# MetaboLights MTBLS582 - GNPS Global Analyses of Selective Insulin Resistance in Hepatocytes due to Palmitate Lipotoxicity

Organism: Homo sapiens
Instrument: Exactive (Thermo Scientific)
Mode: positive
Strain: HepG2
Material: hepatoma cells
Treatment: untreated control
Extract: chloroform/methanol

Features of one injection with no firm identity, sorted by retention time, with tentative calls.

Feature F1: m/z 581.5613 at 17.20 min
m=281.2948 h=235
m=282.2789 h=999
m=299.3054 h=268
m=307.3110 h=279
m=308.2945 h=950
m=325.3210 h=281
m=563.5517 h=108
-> Ion C36H73N2O3+, likely [M+H]+ of C36H72N2O3; structure open.

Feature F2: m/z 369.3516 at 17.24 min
m=81.0705 h=402 <C6H9+>
m=83.0861 h=195 <C6H11+>
m=93.0704 h=124 <C7H9+>
m=95.0860 h=439 <C7H11+>
m=97.1017 h=148 <C7H13+>
m=105.0703 h=130 <C8H9+>
m=107.0858 h=164 <C8H11+>
m=109.1015 h=429 <C8H13+>
m=111.1169 h=121 <C8H15+>
m=119.0855 h=114 <C9H11+>
m=121.1012 h=229 <C9H13+>
m=123.1168 h=183 <C9H15+>
m=133.1010 h=122 <C10H13+>
m=135.1166 h=435 <C10H15+>
m=137.1322 h=55 <C10H17+>
m=147.1169 h=554 <C11H15+>
m=149.1323 h=296 <C11H17+>
m=159.1165 h=52 <C12H15+>
m=161.1323 h=746 <C12H17+>
m=163.1479 h=141 <C12H19+>
m=175.1477 h=303
m=189.1635 h=126 <C14H21+ (loss of C13H24)>
m=198.1856 h=193
m=201.1633 h=104
m=203.1792 h=106 <C15H23+ (loss of C12H22)>
m=205.1944 h=38
m=215.1790 h=209
m=217.1944 h=52
m=229.1947 h=38
m=233.2265 h=111 <C17H29+ (loss of C10H16)>
m=243.2106 h=106
m=247.2411 h=54
m=257.2259 h=109
m=259.2412 h=115
m=273.2565 h=48
m=369.3512 h=999 <precursor>
-> Tentatively 5-beta-cholestan-3-beta,6-beta-diol, CC(C)CCCC(C)C1CCC2C3CC(O)C4CC(O)CCC4(C)C3CCC12C or a related isomer (C27H48O2, [M+H-2H2O]+). Likely class: Steroids and steroid derivatives.
Structure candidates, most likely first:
- Cholesterol, CC(C)CCCC(C)C1CCC2C3CC=C4CC(O)CCC4(C)C3CCC12C as [M+H-H2O]+ (30%)
- 5-beta-cholestan-3-beta,6-beta-diol, CC(C)CCCC(C)C1CCC2C3CC(O)C4CC(O)CCC4(C)C3CCC12C as [M+H-2H2O]+ (5%)
- other (65%)

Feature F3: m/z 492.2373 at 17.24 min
m=90.9770 h=39
m=91.0548 h=51 <C7H7+>
m=105.0704 h=476 <C8H9+>
m=107.0495 h=541 <C7H7O+>
m=121.0644 h=212 <C8H9O+>
m=131.0855 h=56 <C10H11+>
m=133.0647 h=859 <C9H9O+>
m=135.0797 h=58
m=143.0853 h=48 <C11H11+>
m=145.0646 h=445 <C10H9O+>
m=147.0806 h=83 <C10H11O+>
m=159.0800 h=282
m=163.0752 h=999 <C10H11O2+>
m=171.0810 h=58 <C12H11O+>
m=177.0896 h=66
m=189.0911 h=146 <C12H13O2+>
m=207.1020 h=73 <C12H15O3+>
m=220.0860 h=46
m=236.2374 h=624
m=252.2694 h=40
m=264.2684 h=911
m=265.1245 h=51
m=282.2788 h=61
m=325.1436 h=60 <C20H21O4+ (loss of C9H13NO2)>
-> Ion C29H34NO6+, likely [M+NH4]+ of C29H30O6; structure open.
Structure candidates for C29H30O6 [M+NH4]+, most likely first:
- c1ccc(OCC2CO2)c(Cc2cccc(Cc3ccccc3OCC3CO3)c2OCC2CO2)c1 (9%)
- CC(c1ccc(OCC2CO2)cc1)(c1ccc(OCC2CO2)cc1)c1ccc(OCC2CO2)cc1 (6%)
- c1cc(OCC2CO2)ccc1Cc1ccc(Cc2ccc(OCC3CO3)cc2)c(OCC2CO2)c1 (4%)
- other (81%)

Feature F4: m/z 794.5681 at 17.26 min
m=79.0550 h=42 <C6H7+>
m=81.0706 h=178 <C6H9+>
m=83.0862 h=59 <C6H11+>
m=85.1019 h=42 <C6H13+>
m=86.0971 h=413 <C5H12N+>
m=92.1114 h=35
m=93.0705 h=48 <C7H9+>
m=95.0860 h=195 <C7H11+>
m=97.1017 h=61 <C7H13+>
m=102.0554 h=46 <C4H8NO2+>
m=105.0249 h=33
m=105.0702 h=32
m=107.0857 h=51 <C8H11+>
m=109.1017 h=52 <C8H13+>
m=120.8342 h=32
m=121.1014 h=67 <C9H13+>
m=135.1164 h=31
m=146.9817 h=999
m=149.1319 h=31
m=184.0733 h=658 <C5H15NO4P+>
m=265.2513 h=39
m=367.3192 h=46
m=497.1247 h=35
m=523.6522 h=31
m=543.4941 h=133
m=571.4663 h=40
m=578.5179 h=248 <C36H68NO4+>
m=584.5139 h=35
m=589.5193 h=158 <C38H69O4+>
m=597.4853 h=41
m=611.5000 h=339
m=623.4962 h=35
m=653.5451 h=260
m=667.4854 h=147 <C42H68O4P+ (loss of C3H13NO4)>
m=721.8120 h=34
m=735.4896 h=122
-> Composition C45H81NO8P+; not identified further.

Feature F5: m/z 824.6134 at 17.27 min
m=81.0704 h=30
m=86.0970 h=325 <C5H12N+>
m=95.0860 h=23
m=120.9663 h=67
m=139.0155 h=100 <C3H8O4P+>
m=146.9817 h=500
m=148.9868 h=21
m=184.0735 h=117 <C5H15NO4P+>
m=198.0888 h=999 <C6H17NO4P+>
m=222.0134 h=223
m=551.4948 h=117
m=571.4690 h=21
m=572.4716 h=53
m=573.4789 h=266 <C36H63NO4+•>
m=697.4711 h=216 <C38H68NO8P+•>
m=756.5429 h=192
-> Best ion formula, uncertain: C47H87NO8P+.

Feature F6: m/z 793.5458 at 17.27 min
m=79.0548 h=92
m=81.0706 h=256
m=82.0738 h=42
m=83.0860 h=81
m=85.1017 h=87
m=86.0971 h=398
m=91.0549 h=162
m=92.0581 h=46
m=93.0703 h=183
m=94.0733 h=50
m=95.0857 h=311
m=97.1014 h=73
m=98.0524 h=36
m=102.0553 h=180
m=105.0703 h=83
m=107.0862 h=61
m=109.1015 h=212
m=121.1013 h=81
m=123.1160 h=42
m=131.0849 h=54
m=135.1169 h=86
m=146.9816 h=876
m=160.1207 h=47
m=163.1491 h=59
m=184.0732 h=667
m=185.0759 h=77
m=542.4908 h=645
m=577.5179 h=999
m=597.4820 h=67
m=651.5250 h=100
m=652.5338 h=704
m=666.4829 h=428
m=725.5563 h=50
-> Fragments with one fitting formula: 163.1491 C12H19+, 135.1169 C10H15+, 121.1013 C9H13+, 109.1015 C8H13+, 107.0862 C8H11+, 105.0703 C8H9+, 102.0553 C4H8NO2+, 97.1014 C7H13+, 95.0857 C7H11+, 93.0703 C7H9+, 91.0549 C7H7+, 86.0971 C5H12N+, 85.1017 C6H13+, 83.0860 C6H11+, 81.0706 C6H9+, 79.0548 C6H7+. Possible markers: 91.0549 (benzyl or tropylium). Formula: undetermined. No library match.

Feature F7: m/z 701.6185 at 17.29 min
m=105.0702 h=198 <C8H9+>
m=117.0700 h=121 <C9H9+>
m=122.0967 h=29
m=131.0855 h=136 <C10H11+>
m=143.0856 h=24
m=145.1007 h=62
m=173.1323 h=22
m=187.1481 h=36
m=215.1792 h=21
m=355.2988 h=127
m=367.2995 h=41
m=384.3254 h=999
m=401.3520 h=384
m=665.5974 h=84
-> Best ion formula, uncertain: C44H81N2O4+. Likely class: Fatty Acyls.
Structure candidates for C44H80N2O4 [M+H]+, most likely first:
- CCCCCCC(O)CCCCCCCCCCC(=O)NCc1cccc(CNC(=O)CCCCCCCCCCC(O)CCCCCC)c1 (42%)
- other (58%)

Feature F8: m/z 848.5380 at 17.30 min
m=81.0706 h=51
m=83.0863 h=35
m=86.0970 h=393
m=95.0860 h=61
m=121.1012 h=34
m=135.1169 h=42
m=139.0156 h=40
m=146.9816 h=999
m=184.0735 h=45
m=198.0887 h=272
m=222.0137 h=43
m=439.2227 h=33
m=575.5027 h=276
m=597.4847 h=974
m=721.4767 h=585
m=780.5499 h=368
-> Fragments with one fitting formula: 95.0860 C7H11+, 86.0970 C5H12N+, 81.0706 C6H9+. Formula: undetermined. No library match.

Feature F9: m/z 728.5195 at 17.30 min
m=81.0705 h=53 <C6H9+>
m=83.0861 h=30
m=85.1018 h=41 <C6H13+>
m=86.0970 h=260 <C5H12N+>
m=95.0861 h=86 <C7H11+>
m=97.1017 h=25
m=105.0703 h=21
m=109.1018 h=44 <C8H13+>
m=123.1168 h=23
m=146.9816 h=999 <C2H5NaO4P+>
m=164.9924 h=22
m=239.2368 h=23
m=327.2890 h=30
m=413.2045 h=28
m=441.2365 h=28
m=523.4719 h=310 <C31H64NaO4+>
m=545.4521 h=435
m=669.4437 h=143
m=728.5194 h=69 <precursor>
-> Ion C38H76NNaO8P+, likely [M+Na]+ of C38H76NO8P; structure open. Likely class: Glycerophospholipids.

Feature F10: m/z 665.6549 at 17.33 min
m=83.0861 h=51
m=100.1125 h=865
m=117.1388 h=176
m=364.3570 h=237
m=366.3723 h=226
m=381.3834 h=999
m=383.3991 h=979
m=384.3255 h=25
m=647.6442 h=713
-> Ion C42H85N2O3+, likely [M+H]+ of C42H84N2O3; structure open.

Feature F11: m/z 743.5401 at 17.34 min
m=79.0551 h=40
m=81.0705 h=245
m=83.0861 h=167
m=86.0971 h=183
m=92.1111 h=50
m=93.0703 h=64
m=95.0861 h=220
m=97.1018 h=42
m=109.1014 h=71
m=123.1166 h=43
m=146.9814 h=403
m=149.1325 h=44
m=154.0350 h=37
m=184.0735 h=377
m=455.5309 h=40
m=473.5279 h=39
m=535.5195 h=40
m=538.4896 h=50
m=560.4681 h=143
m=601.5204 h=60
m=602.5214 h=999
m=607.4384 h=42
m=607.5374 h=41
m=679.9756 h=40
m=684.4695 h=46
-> Fragments with one fitting formula: 109.1014 C8H13+, 95.0861 C7H11+, 93.0703 C7H9+, 86.0971 C5H12N+, 83.0861 C6H11+, 81.0705 C6H9+. Formula: undetermined. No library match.

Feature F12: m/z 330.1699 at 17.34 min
m=91.0548 h=31
m=98.9846 h=314
m=105.0702 h=327 <C8H9+>
m=107.0495 h=397 <C7H7O+>
m=119.0494 h=34
m=119.0858 h=21
m=121.0648 h=323 <C8H9O+>
m=131.0493 h=68 <C9H7O+ (loss of C10H17NO3)>
m=131.0853 h=57 <C10H11+ (loss of C9H13NO4)>
m=133.0648 h=999 <C9H9O+ (loss of C10H15NO3)>
m=135.0803 h=56 <C9H11O+ (loss of C10H13NO3)>
m=145.0648 h=123 <C10H9O+ (loss of C9H15NO3)>
m=147.0803 h=87 <C10H11O+ (loss of C9H13NO3)>
m=159.0802 h=188 <C11H11O+ (loss of C8H13NO3)>
m=163.0751 h=468 <C10H11O2+ (loss of C9H13NO2)>
m=171.0796 h=126
m=177.0918 h=112 <C11H13O2+ (loss of C8H11NO2)>
m=189.0909 h=195 <C12H13O2+ (loss of C7H11NO2)>
-> Tentatively c1cc(OCC2CO2)ccc1Cc1ccc(OCC2CO2)cc1 or a related isomer (C19H20O4, [M+NH4]+). Likely class: Benzene and substituted derivatives.
Structure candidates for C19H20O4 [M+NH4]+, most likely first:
- c1cc(OCC2CO2)ccc1Cc1ccc(OCC2CO2)cc1 (15%)
- c1ccc(OCC2CO2)c(Cc2ccccc2OCC2CO2)c1 (12%)
- c1ccc(OCC2CO2)c(Cc2ccc(OCC3CO3)cc2)c1 (7%)
- other (66%)

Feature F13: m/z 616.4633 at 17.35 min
m=76.0767 h=45
m=81.0706 h=84 <C6H9+>
m=83.0862 h=65 <C6H11+>
m=85.1016 h=508 <C6H13+>
m=87.0447 h=54 <C4H7O2+>
m=89.0603 h=999 <C4H9O2+>
m=92.1048 h=104
m=93.0703 h=63 <C7H9+>
m=104.0683 h=45
m=117.0908 h=193 <C6H13O2+>
m=133.0860 h=601 <C6H13O3+>
m=177.1113 h=114
m=230.0562 h=48
m=342.3063 h=54
m=427.2969 h=60
m=443.1828 h=59
m=577.5468 h=61
-> Tentatively CCCCCCCCCCOCCOCCOCCOCCOCCOCCOCCOCCOCCOCCO or a related isomer (C30H62O11, [M+NH4]+). Likely class: Organooxygen compounds.
Structure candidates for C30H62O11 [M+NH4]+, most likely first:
- CCCCCCCCCCOCCOCCOCCOCCOCCOCCOCCOCCOCCOCCO (36%)
- other (64%)

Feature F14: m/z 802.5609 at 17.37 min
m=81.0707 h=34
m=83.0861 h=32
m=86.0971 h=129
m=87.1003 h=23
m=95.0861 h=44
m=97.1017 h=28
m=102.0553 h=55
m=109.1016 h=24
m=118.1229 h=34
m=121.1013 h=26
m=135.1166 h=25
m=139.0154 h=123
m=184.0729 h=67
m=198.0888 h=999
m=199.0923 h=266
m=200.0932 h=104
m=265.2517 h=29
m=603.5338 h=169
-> Fragments with one fitting formula: 102.0553 C4H8NO2+, 86.0971 C5H12N+. Formula: undetermined. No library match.

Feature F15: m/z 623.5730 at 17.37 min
m=79.0547 h=38
m=81.0705 h=39
m=91.0547 h=40 <C7H7+>
m=93.0703 h=39
m=95.0861 h=91 <C7H11+>
m=105.0700 h=32
m=109.1014 h=37
m=119.0862 h=29
m=131.0856 h=26
m=247.7405 h=21
m=305.2944 h=41
m=306.2791 h=177
m=307.3109 h=345 <C20H39N2+>
m=308.2944 h=999
m=310.3121 h=27
m=323.3059 h=518 <C20H39N2O+>
m=324.2899 h=811 <C20H38NO2+>
m=325.3208 h=350
m=341.3164 h=293 <C20H41N2O2+>
m=527.1254 h=24
m=527.3895 h=27
m=587.5501 h=79
m=605.5604 h=189
-> Ion C38H75N2O4+, likely [M+H]+ of C38H74N2O4; structure open. Likely class: Fatty Acyls.
Structure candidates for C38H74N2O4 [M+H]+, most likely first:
- CCCCCCC(O)CC=CCCCCCCCC(=O)NCCNC(=O)CCCCCCCCCCC(O)CCCCCC (in silico) (10%)
- other (90%)

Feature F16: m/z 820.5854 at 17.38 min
m=81.0705 h=43 <C6H9+>
m=83.0861 h=45 <C6H11+>
m=86.0971 h=131 <C5H12N+>
m=95.0863 h=44 <C7H11+>
m=97.1017 h=45 <C7H13+>
m=102.0554 h=103 <C4H8NO2+>
m=103.8491 h=21
m=107.0852 h=20
m=109.1013 h=30
m=116.9681 h=137
m=120.8442 h=20
m=125.0007 h=30
m=146.9819 h=85
m=170.9928 h=22
m=184.0732 h=999 <C5H15NO4P+>
m=190.9432 h=21
m=195.0361 h=154
m=196.0398 h=23
m=197.9560 h=30
m=265.2535 h=38
m=268.1928 h=23
m=339.2894 h=84
m=441.2379 h=34
m=460.4417 h=21
m=521.9861 h=21
m=603.5302 h=38
m=604.5377 h=433
m=679.5612 h=27
-> Ion C47H83NO8P+, likely [M+H]+ of C47H82NO8P; structure open.
